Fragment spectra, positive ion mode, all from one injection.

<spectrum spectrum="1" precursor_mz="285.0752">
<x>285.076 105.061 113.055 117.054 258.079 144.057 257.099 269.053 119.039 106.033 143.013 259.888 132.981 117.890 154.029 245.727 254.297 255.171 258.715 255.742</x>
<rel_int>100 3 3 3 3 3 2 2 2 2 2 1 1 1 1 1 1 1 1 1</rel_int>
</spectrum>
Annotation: Losses from the precursor: C2H8NO4P to 144.057. Small ions: 117.054 C5H9O3+. No formula scored well. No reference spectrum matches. Elutes at 9 s.

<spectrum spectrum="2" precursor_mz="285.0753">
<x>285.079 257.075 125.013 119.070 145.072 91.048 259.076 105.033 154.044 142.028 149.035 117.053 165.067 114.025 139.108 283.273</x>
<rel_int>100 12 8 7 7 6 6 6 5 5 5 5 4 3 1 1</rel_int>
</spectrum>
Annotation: Small ions: 119.070 C5H11O3+, 117.053 C5H9O3+. No formula scored well. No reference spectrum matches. Elutes at 17 s.

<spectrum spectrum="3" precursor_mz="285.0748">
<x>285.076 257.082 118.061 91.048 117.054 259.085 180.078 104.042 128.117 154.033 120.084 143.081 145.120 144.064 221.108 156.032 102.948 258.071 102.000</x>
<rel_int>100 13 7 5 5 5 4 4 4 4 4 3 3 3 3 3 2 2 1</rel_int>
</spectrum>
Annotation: Losses from the precursor: CO to 257.082, C5H7NO3 to 156.032. Small ions: 117.054 C5H9O3+. No formula scored well. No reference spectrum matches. Elutes at 31 s.

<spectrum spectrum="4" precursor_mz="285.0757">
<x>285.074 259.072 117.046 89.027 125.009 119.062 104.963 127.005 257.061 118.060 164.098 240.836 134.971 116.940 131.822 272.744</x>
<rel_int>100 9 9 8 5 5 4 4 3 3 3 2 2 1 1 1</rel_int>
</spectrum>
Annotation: No formula scored well. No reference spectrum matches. Elutes at 26 s.

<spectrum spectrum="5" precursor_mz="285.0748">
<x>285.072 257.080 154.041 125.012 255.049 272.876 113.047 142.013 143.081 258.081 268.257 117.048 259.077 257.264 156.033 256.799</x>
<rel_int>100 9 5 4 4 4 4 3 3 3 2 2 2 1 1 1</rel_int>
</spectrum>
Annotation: Best ion formula, uncertain: C16H13O5+. Elutes at 16 s.

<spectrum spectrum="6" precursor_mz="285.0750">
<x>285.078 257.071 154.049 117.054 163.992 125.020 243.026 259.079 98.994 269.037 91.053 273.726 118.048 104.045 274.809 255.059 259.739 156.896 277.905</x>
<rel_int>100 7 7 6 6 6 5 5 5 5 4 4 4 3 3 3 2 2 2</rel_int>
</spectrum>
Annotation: Small ions: 118.048 C4H8NO3+, 117.054 C5H9O3+. No formula scored well. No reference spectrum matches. Elutes at 11 s.

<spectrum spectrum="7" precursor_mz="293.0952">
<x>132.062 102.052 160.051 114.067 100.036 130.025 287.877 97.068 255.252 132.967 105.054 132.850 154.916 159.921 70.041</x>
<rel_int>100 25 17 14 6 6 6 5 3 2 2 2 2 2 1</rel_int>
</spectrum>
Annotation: Ion formula C10H17N2O8+; adduct and structure open. This scan alone may not settle the call. Elutes at 69 s.

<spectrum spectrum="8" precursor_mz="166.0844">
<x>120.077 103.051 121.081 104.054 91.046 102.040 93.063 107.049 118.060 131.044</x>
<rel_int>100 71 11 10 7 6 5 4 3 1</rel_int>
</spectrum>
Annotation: Best ion formula, uncertain: C9H12NO2+. This scan alone may not settle the call. Elutes at 81 s.

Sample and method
Sample origin: Homo sapiens
Instrument: micrOTOF-Q II
Material: blood
Method: reverse phase C18, ESI positive, micrOTOF-Q II
Extract: acetonitrile-methanol (1:1)
Clinical group: COVID-19 (SARS-CoV-2), hospitalized
Study: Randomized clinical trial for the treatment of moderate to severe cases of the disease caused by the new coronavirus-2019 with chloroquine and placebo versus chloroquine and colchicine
